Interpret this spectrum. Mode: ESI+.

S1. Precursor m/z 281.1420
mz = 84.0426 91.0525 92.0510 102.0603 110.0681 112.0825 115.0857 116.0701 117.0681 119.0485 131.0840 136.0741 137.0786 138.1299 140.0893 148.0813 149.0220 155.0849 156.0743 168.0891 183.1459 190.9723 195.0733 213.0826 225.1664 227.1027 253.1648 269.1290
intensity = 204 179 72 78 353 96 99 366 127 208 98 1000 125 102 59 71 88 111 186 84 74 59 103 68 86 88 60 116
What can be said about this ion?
Fragments with one fitting formula: 115.0857 C5H11N2O+. No confident formula. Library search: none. tR 2.6 min.

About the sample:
Sample origin: Mus musculus
Acquired on: maXis
Preparation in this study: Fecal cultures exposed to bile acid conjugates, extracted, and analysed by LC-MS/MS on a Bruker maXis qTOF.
Treatment: Phe-conjugated bile acid
Material: fecal culture
Method: LC-MS maXis
Dose: 25 uM
Dataset: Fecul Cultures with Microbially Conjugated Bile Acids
Tags: Bile acid
